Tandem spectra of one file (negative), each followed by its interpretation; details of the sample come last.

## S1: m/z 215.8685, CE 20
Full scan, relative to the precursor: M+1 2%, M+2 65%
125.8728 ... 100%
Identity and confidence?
Reads as inorganic or metal-containing ion. (p = 0.80). Retention 6.4 min.

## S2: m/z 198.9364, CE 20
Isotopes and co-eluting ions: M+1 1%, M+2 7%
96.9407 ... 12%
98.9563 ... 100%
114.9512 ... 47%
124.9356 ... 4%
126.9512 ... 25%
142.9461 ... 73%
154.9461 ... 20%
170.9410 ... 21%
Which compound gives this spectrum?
Reads as inorganic or metal-containing ion. (p = 0.80). Retention 6.4 min.

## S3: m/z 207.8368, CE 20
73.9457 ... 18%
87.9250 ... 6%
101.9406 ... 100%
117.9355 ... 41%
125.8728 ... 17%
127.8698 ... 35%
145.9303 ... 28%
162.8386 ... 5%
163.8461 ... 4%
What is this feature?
Reads as inorganic or metal-containing ion. (p = 0.80) The spectrum may be mixed. Retention 6.5 min.

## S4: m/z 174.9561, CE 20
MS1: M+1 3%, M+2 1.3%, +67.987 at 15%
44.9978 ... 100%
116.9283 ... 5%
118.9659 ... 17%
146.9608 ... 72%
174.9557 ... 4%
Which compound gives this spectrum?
Reads as inorganic or metal-containing ion. (p = 0.80). Retention 6.4 min.

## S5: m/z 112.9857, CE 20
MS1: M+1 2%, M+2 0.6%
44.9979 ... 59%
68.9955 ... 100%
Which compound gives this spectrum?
Likely Trifluoroacetic acid, O=C(O)C(F)(F)F (C2HF3O2, [M-H]-). (p = 0.81). Retention 6.4 min.
Peak formulas, by exact mass: 68.9955 CF3- (CO2 lost)
Chance of each structure for C2HF3O2 [M-H]-: Trifluoroacetic acid, O=C(O)C(F)(F)F (0.81); none of these (0.19)

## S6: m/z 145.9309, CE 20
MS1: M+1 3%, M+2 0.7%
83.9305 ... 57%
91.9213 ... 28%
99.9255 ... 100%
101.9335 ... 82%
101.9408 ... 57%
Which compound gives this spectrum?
Reads as inorganic or metal-containing ion. (p = 0.80). Retention 6.5 min.

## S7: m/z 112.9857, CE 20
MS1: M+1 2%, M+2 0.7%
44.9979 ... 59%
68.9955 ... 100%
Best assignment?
Likely Trifluoroacetic acid, O=C(O)C(F)(F)F (C2HF3O2, [M-H]-). (p = 0.81). Retention 6.5 min.
Peak formulas, by exact mass: 68.9955 CF3- (CO2 lost)
Chance of each structure for C2HF3O2 [M-H]-: Trifluoroacetic acid, O=C(O)C(F)(F)F (0.81); none of these (0.19)

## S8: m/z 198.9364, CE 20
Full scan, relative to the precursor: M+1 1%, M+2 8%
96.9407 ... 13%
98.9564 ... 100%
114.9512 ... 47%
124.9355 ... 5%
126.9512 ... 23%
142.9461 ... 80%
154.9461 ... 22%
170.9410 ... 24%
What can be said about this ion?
Reads as inorganic or metal-containing ion. (p = 0.80). Retention 6.5 min.

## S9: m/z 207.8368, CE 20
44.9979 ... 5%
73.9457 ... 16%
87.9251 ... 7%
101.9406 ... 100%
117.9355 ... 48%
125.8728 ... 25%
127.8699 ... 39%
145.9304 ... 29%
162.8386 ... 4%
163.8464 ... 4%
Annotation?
Reads as inorganic or metal-containing ion. (p = 0.80) The spectrum may be mixed. Retention 6.4 min.

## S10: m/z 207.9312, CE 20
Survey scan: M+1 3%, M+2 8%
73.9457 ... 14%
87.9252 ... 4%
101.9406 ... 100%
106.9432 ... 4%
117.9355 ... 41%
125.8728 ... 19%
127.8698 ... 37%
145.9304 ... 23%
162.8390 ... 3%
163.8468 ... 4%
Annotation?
Reads as inorganic or metal-containing ion. (p = 0.80). Retention 6.4 min.

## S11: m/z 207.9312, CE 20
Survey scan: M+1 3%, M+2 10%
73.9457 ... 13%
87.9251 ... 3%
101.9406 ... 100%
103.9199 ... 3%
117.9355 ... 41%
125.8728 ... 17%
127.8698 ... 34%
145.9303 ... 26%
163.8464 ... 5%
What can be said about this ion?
Reads as inorganic or metal-containing ion. (p = 0.80). Retention 6.5 min.

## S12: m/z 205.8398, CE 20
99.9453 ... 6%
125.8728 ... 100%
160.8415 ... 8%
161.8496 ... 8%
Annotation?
Reads as inorganic or metal-containing ion. (p = 0.80). Retention 6.4 min.

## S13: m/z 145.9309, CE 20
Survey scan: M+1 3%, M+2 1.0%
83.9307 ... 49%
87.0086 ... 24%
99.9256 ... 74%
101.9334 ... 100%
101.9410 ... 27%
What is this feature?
Reads as inorganic or metal-containing ion. (p = 0.80). Retention 6.5 min.

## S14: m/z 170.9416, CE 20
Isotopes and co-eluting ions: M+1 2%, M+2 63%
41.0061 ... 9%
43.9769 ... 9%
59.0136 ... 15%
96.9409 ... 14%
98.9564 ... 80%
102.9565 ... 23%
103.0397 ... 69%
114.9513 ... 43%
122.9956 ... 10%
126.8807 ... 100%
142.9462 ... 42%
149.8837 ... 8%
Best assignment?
Reads as inorganic or metal-containing ion. (p = 0.80). Retention 6.4 min.

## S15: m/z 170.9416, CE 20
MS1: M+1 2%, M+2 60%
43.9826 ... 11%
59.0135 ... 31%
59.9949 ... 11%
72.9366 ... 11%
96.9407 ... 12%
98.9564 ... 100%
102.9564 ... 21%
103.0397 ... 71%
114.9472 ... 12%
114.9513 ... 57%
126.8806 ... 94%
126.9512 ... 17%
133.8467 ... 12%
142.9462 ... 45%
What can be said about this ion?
Reads as inorganic or metal-containing ion. (p = 0.80). Retention 6.5 min.

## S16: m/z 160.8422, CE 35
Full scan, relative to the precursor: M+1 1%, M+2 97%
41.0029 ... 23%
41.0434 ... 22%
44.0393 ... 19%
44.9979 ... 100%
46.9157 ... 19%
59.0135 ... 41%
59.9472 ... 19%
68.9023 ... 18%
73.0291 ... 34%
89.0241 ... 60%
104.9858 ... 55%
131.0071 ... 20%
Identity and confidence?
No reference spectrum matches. No confident formula. Retention 6.4 min.

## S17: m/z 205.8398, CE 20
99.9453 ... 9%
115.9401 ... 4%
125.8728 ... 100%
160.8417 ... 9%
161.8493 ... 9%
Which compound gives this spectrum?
Reads as inorganic or metal-containing ion. (p = 0.80). Retention 6.5 min.

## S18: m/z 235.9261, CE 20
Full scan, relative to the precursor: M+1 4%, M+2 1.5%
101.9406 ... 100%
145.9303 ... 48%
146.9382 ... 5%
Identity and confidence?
Reads as inorganic or metal-containing ion. (p = 0.80). Retention 6.5 min.

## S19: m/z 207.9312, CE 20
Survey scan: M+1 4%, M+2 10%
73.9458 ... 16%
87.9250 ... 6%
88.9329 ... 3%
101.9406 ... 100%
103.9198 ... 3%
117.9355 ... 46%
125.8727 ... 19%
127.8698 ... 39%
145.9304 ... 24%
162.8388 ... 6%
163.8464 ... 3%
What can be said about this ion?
Reads as inorganic or metal-containing ion. (p = 0.80). Retention 6.5 min.

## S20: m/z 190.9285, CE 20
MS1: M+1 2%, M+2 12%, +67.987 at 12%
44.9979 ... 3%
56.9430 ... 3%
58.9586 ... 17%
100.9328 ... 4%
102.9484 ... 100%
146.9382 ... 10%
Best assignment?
Reads as inorganic or metal-containing ion. (p = 0.80). Retention 6.4 min.

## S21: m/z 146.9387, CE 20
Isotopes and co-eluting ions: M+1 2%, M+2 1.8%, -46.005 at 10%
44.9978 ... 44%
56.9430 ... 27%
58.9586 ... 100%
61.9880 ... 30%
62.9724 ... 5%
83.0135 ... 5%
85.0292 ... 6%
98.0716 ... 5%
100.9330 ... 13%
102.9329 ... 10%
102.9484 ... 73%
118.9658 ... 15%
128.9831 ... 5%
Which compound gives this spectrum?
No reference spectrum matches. No confident formula. Neutral losses: CO2 to 102.9484, CH2O2 to 100.9330. Retention 6.4 min.

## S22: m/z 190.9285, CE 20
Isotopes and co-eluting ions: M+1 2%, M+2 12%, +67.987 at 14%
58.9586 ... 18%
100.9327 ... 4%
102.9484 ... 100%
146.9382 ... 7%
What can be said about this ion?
Reads as inorganic or metal-containing ion. (p = 0.80). Retention 6.5 min.

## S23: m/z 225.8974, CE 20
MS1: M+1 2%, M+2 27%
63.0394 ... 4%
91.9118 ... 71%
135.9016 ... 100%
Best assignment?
Reads as inorganic or metal-containing ion. This scan alone may not settle the call. (p = 0.78). Retention 6.5 min.

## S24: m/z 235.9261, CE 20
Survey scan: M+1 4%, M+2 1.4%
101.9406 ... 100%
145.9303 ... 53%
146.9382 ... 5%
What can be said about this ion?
Reads as inorganic or metal-containing ion. (p = 0.80). Retention 6.4 min.

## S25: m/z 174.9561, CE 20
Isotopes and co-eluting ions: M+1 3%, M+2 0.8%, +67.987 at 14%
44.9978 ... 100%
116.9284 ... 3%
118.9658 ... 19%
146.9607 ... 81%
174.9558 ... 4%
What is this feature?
Reads as inorganic or metal-containing ion. (p = 0.80). Retention 6.4 min.

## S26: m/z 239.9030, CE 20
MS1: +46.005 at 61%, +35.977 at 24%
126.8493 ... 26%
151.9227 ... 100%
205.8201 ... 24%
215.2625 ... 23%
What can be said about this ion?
Reads as inorganic or metal-containing ion. (p = 0.65). Retention 6.5 min.

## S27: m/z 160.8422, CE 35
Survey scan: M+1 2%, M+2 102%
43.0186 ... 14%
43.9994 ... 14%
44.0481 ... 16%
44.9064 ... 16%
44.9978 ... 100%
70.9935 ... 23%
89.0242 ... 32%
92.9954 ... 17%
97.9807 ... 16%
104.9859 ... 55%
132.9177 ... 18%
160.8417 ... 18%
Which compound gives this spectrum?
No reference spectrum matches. No confident formula. Retention 6.5 min.

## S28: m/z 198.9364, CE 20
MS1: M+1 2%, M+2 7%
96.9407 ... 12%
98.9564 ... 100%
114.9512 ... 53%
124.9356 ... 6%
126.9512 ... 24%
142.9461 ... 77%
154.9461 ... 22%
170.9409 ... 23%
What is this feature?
Reads as inorganic or metal-containing ion. (p = 0.80). Retention 6.5 min.

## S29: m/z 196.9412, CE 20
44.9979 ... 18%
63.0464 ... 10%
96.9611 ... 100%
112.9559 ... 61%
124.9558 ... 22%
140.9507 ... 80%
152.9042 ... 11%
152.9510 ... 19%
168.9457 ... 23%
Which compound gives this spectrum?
Reads as inorganic or metal-containing ion. (p = 0.80). Retention 6.5 min.

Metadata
Source: Homo sapiens
MS platform: Thermo Orbitrap Fusion Lumos Tribrid
Preparation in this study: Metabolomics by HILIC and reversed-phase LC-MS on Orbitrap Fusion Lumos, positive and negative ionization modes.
Treatment: rapamycin (mTOR inhibitor)
Material: CAR-T cells
Method: reversed-phase negative mode
Health: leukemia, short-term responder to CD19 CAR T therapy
Sample: outcome: Short term responders
Title: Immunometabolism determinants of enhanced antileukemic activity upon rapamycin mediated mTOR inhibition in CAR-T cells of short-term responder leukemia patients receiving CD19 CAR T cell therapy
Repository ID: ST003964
